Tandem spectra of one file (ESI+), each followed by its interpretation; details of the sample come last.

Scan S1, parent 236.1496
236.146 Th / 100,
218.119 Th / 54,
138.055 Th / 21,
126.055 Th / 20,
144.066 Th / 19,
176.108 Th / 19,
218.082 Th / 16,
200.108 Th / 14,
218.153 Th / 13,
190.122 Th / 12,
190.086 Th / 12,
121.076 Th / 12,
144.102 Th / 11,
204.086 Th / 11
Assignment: Composition C10H22NO5+; not identified further. This ion alone may not settle the call. Retention 0.7 min.

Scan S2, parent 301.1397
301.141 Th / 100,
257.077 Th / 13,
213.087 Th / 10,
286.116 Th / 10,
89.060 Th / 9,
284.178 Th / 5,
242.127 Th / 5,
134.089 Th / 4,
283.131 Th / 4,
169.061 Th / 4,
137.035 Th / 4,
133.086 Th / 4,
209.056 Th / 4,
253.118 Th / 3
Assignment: C13H21N2O6+; most likely C13H20N2O6 as [M+H]+. No structure assigned. Retention 1.0 min.
Possible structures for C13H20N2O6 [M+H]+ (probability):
  COC1=C(NC=CCO)CC(O)(CO)CC1=NCC(=O)O (in silico) (12%)
  CC=CN=C1CC(O)(CO)C(O)C(NCC(=O)O)=C1OC (in silico) (4%)
  not listed (84%)
Peak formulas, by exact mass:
  301.141 precursor
  286.116 C12H18N2O6+•
  257.077 C10H13N2O6+
  253.118 C12H17N2O4+
  242.127 C11H18N2O4+•
  213.087 C9H13N2O4+
  169.061 C7H9N2O3+
  137.035 C6H5N2O2+
  133.086 C6H13O3+
  89.060 C4H9O2+

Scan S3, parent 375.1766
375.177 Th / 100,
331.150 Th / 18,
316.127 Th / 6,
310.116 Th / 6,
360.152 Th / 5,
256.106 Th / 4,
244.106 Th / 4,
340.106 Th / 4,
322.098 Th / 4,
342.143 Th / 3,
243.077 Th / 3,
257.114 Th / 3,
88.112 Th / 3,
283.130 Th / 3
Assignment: Fragments with one fitting formula: 88.112 C5H14N+. Formula candidates: C16H27N2O8+, score 0.41. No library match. Retention 1.1 min.

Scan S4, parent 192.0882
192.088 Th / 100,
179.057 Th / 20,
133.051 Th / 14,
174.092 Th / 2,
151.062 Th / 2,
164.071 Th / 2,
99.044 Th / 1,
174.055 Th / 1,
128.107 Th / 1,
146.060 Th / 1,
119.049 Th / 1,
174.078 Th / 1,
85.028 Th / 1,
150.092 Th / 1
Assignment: C8H10N5O+; most likely C8H9N5O as [M+H]+. No structure assigned. Retention 2.0 min.

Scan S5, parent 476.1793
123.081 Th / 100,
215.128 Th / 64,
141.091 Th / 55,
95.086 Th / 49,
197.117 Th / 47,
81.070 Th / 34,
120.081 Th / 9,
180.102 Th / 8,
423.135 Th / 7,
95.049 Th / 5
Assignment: Fragments with one fitting formula: 141.091 C8H13O2+, 123.081 C8H11O+, 120.081 C8H10N+, 95.086 C7H11+, 81.070 C6H9+. Formula candidates: C24H27N3NaO6+, score 0.18. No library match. Retention 2.7 min.

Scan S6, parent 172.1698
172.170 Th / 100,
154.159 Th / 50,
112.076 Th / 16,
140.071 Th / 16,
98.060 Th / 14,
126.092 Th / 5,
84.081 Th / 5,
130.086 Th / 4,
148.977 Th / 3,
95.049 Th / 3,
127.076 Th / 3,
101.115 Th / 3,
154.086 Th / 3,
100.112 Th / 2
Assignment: C10H22NO+; most likely C10H21NO as [M+H]+. No structure assigned. Retention 2.9 min.
Peak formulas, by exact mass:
  172.170 precursor
  154.159 C10H20N+
  100.112 C6H14N+
  84.081 C5H10N+

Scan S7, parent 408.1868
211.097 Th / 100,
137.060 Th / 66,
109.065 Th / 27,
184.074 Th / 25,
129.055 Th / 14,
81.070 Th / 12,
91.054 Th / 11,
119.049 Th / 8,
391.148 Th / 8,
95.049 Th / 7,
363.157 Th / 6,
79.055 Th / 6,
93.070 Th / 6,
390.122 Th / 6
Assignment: Tentative composition C17H30NO10+. Retention 3.0 min.
Peak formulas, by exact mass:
  211.097 C11H15O4+
  184.074 C9H12O4+•
  137.060 C8H9O2+
  129.055 C6H9O3+
  119.049 C8H7O+
  109.065 C7H9O+
  95.049 C6H7O+
  93.070 C7H9+
  91.054 C7H7+
  81.070 C6H9+
  79.055 C6H7+

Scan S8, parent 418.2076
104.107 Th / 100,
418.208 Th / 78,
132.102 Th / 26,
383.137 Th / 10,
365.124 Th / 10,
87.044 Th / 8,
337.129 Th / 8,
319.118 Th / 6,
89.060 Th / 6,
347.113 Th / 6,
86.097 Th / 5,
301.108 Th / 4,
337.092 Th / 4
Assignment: Tentative composition C19H32NO9+. This ion alone may not settle the call. Retention 3.4 min.
Peak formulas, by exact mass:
  418.208 precursor
  337.129 C17H21O7+
  319.118 C17H19O6+
  301.108 C17H17O5+
  132.102 C6H14NO2+
  104.107 C5H14NO+
  89.060 C4H9O2+
  87.044 C4H7O2+
  86.097 C5H12N+

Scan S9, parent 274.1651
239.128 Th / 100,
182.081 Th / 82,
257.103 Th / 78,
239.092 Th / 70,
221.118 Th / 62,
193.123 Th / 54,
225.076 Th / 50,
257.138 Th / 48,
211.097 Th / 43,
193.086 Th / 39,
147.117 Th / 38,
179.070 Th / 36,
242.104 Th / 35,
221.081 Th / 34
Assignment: Tentative composition C13H24NO5+. Retention 3.6 min.
Peak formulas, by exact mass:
  257.138 C13H21O5+
  239.128 C13H19O4+
  221.118 C13H17O3+
  211.097 C11H15O4+
  193.123 C12H17O2+
  193.086 C11H13O3+
  179.070 C10H11O3+
  147.117 C11H15+

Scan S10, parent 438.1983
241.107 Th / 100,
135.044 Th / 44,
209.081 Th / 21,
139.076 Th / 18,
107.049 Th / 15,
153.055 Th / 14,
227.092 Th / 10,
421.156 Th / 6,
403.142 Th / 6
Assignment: Fragments with one fitting formula: 153.055 C8H9O3+, 139.076 C8H11O2+, 107.049 C7H7O+. Formula: undetermined. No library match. Retention 3.9 min.

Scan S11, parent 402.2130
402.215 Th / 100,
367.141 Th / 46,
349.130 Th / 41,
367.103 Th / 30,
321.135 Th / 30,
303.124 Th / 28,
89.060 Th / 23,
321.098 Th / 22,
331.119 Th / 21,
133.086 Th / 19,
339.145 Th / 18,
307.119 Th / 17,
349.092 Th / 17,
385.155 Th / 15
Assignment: Reads as metal adduct ion. Retention 3.9 min.

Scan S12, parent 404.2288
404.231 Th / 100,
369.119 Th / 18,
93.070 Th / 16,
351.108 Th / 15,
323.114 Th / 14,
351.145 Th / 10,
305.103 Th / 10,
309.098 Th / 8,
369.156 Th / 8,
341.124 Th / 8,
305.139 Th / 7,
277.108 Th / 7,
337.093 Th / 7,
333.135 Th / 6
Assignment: Fragments with one fitting formula: 93.070 C7H9+. Formula: undetermined. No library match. Retention 4.1 min.

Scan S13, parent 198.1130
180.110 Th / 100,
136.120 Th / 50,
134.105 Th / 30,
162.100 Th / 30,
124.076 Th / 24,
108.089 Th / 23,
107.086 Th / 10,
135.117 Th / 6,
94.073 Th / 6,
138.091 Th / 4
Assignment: Fragments with one fitting formula: 135.117 C10H15+, 124.076 C7H10NO+, 107.086 C8H11+. Formula: undetermined. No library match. Retention 4.9 min.

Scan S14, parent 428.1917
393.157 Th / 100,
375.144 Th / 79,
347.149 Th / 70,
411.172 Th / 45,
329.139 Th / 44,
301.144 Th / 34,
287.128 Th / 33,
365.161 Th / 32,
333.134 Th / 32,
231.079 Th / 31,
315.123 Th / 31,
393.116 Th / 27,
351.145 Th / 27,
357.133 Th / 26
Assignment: C20H30NO9+; most likely C20H26O9 as [M+NH4]+. No structure assigned. Retention 4.9 min.
Peak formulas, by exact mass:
  375.144 C20H23O7+
  365.161 C19H25O7+
  357.133 C20H21O6+
  351.145 C18H23O7+
  347.149 C19H23O6+
  333.134 C18H21O6+
  329.139 C19H21O5+
  315.123 C18H19O5+
  301.144 C18H21O4+
  287.128 C17H19O4+

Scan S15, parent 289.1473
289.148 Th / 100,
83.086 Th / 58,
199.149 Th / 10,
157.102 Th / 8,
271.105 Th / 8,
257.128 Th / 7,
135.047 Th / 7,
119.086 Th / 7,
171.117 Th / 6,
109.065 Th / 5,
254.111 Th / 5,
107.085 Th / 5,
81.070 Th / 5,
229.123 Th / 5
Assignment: Formula candidates: C17H22ClN2+, score 0.90. Top candidate: [M+H]+ of C17H21ClN2. Under C17H22ClN2+: main product ions: 199.149 C15H19+, 171.117 C13H15+, 157.102 C12H13+, 119.086 C9H11+, 107.085 C8H11+, 83.086 C6H11+, 81.070 C6H9+. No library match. Retention 5.1 min.

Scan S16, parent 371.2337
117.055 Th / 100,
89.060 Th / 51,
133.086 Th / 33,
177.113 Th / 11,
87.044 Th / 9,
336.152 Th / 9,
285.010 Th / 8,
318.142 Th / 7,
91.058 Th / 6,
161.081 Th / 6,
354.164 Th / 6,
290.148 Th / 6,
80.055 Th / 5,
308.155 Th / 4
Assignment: Fragments with one fitting formula: 161.081 C7H13O4+, 133.086 C6H13O3+, 117.055 C5H9O3+, 89.060 C4H9O2+, 87.044 C4H7O2+. Possible markers: 133.086 (polyethylene glycol unit), 89.060 (polyethylene glycol unit). Formula: undetermined. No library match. Retention 5.3 min.

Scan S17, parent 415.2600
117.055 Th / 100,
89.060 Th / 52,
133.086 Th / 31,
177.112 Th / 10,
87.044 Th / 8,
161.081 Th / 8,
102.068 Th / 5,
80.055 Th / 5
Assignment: Fragments with one fitting formula: 161.081 C7H13O4+, 133.086 C6H13O3+, 117.055 C5H9O3+, 89.060 C4H9O2+, 87.044 C4H7O2+. Possible markers: 133.086 (polyethylene glycol unit), 89.060 (polyethylene glycol unit). Formula: undetermined. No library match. Retention 5.5 min.

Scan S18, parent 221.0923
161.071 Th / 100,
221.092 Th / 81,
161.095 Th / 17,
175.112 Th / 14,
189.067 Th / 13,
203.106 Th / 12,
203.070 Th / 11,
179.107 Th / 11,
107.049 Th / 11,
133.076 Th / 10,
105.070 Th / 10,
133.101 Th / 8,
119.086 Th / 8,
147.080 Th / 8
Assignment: Tentative composition C11H13N2O3+. Retention 5.6 min.
Peak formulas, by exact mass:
  221.092 precursor
  189.067 C10H9N2O2+
  161.071 C9H9N2O+
  147.080 C10H11O+
  133.101 C10H13+
  133.076 C8H9N2+
  119.086 C9H11+
  107.049 C7H7O+
  105.070 C8H9+

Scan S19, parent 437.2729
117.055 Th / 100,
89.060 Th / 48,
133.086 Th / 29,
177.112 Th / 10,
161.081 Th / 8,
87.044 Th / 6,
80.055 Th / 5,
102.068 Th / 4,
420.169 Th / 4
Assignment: Fragments with one fitting formula: 161.081 C7H13O4+, 133.086 C6H13O3+, 117.055 C5H9O3+, 89.060 C4H9O2+, 87.044 C4H7O2+. Possible markers: 133.086 (polyethylene glycol unit), 89.060 (polyethylene glycol unit). Formula: undetermined. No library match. Retention 5.6 min.

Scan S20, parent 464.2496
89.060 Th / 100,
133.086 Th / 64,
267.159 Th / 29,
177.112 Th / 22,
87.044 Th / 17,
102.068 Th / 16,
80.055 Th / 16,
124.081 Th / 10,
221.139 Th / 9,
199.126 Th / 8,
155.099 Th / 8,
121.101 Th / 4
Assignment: C21H38NO10+; most likely C21H34O10 as [M+NH4]+. No structure assigned. Retention 5.9 min.
Peak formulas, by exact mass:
  267.159 C15H23O4+
  221.139 C10H21O5+
  177.112 C8H17O4+
  133.086 C6H13O3+
  121.101 C9H13+
  89.060 C4H9O2+
  87.044 C4H7O2+

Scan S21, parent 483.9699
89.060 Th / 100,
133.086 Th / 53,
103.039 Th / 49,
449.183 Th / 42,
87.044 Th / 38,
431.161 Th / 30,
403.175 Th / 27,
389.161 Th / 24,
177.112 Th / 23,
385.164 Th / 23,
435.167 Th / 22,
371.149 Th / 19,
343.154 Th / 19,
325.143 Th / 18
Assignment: Fragments with one fitting formula: 133.086 C6H13O3+, 103.039 C4H7O3+, 89.060 C4H9O2+, 87.044 C4H7O2+. Possible markers: 133.086 (polyethylene glycol unit), 89.060 (polyethylene glycol unit). Formula: undetermined. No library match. Retention 6.0 min.

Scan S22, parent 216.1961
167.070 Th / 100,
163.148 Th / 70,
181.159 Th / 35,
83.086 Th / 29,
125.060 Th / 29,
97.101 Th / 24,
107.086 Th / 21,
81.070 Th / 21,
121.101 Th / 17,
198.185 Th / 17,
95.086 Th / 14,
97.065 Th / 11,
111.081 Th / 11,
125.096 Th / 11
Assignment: Composition C12H26NO2+; not identified further. Retention 6.6 min.
Peak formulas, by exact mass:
  198.185 C12H24NO+
  181.159 C12H21O+
  163.148 C12H19+
  121.101 C9H13+
  111.081 C7H11O+
  107.086 C8H11+
  97.101 C7H13+
  97.065 C6H9O+
  95.086 C7H11+
  83.086 C6H11+
  81.070 C6H9+

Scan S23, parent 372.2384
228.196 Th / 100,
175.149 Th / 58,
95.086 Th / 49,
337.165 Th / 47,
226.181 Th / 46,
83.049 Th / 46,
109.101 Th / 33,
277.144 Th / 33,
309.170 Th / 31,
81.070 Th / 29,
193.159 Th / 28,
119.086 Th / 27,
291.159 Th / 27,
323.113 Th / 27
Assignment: Mass differences fit C6H10O4 to 226.181. Formula candidates: C19H34NO6+, score 0.79. Top candidate: [M+NH4]+ of C19H30O6. Under C19H34NO6+: fragments: 309.170 C17H25O5+, 291.159 C17H23O4+, 277.144 C16H21O4+, 228.196 C13H26NO2+, 226.181 C13H24NO2+, 193.159 C13H21O+, 175.149 C13H19+, 119.086 C9H11+, 109.101 C8H13+, 95.086 C7H11+, 83.049 C5H7O+, 81.070 C6H9+. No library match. Retention 6.7 min.

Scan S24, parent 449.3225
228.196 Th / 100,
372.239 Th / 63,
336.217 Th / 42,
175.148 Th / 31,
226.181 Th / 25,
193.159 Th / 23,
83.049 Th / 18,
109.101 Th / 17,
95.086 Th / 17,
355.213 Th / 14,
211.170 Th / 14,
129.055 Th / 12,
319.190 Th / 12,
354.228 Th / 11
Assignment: Formula candidates: C22H45N2O7+, score 0.53. Under C22H45N2O7+: fragment formulas: 372.239 C19H34NO6+, 354.228 C19H32NO5+, 336.217 C19H30NO4+, 228.196 C13H26NO2+, 226.181 C13H24NO2+, 211.170 C13H23O2+, 193.159 C13H21O+, 175.148 C13H19+, 129.055 C6H9O3+, 109.101 C8H13+, 95.086 C7H11+, 83.049 C5H7O+. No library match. Retention 6.7 min.

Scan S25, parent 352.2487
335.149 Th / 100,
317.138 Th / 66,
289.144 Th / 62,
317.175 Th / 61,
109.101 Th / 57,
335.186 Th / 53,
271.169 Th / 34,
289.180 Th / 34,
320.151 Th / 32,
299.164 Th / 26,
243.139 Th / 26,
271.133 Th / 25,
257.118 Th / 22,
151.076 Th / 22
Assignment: Tentative composition C20H34NO4+. This spectrum alone may not be enough to confirm it. Much of the strong signal is not assigned to this ion. Retention 6.7 min.

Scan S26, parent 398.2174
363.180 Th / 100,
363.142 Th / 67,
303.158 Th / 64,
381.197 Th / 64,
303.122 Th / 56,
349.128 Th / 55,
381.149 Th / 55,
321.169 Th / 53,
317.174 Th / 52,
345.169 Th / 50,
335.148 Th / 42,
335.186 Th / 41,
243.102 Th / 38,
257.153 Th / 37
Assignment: C20H32NO7+; most likely C20H28O7 as [M+NH4]+. No structure assigned. Retention 6.8 min.

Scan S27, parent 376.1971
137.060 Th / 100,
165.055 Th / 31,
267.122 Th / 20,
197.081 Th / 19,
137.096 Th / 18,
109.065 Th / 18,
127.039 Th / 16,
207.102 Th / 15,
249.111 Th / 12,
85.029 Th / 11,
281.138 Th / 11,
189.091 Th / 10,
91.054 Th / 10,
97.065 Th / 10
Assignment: Tentative composition C17H30NO8+. Retention 6.9 min.
Peak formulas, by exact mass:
  281.138 C15H21O5+
  267.122 C14H19O5+
  197.081 C10H13O4+
  189.091 C12H13O2+
  165.055 C9H9O3+
  137.096 C9H13O+
  137.060 C8H9O2+
  127.039 C6H7O3+
  109.065 C7H9O+
  97.065 C6H9O+
  91.054 C7H7+
  85.029 C4H5O2+

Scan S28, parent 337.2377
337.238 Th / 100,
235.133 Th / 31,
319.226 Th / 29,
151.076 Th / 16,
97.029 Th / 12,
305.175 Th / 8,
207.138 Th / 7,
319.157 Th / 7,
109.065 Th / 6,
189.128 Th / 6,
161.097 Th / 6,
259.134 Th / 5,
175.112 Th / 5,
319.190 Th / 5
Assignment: Tentatively PGB1, CCCCCC(O)C=CC1=C(CCCCCCC(=O)O)C(=O)CC1 or a related isomer (C20H32O4, [M+H]+). Retention 6.9 min.
Possible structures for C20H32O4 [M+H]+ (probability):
  PGB1, CCCCCC(O)C=CC1=C(CCCCCCC(=O)O)C(=O)CC1 (13%)
  not listed (87%)
Peak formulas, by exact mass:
  337.238 precursor
  319.226 C20H31O3+
  235.133 C14H19O3+
  207.138 C13H19O2+
  189.128 C13H17O+
  175.112 C12H15O+
  161.097 C11H13O+
  151.076 C9H11O2+
  109.065 C7H9O+
  97.029 C5H5O2+

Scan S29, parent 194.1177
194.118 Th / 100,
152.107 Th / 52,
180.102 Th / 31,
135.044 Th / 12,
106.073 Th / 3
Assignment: [M+H]+ of C11H15NO2; best candidate, uncertain: fusaric acid methyl ester, CCCCc1ccc(C(=O)OC)nc1. Retention 7.2 min.
Possible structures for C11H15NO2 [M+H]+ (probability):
  fusaric acid methyl ester, CCCCc1ccc(C(=O)OC)nc1 (53%)
  not listed (47%)
Peak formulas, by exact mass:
  194.118 precursor
  180.102 C10H14NO2+
  152.107 C9H14NO+
  135.044 C8H7O2+

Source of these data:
Source given for the study: Ocean Environmental Samples
Mass spectrometer: Q Exactive
Method: Q Exactive
Dataset: 220420 EcoHABMBARI0421 EnvMetabOrbi
Keywords: Ocean
MassIVE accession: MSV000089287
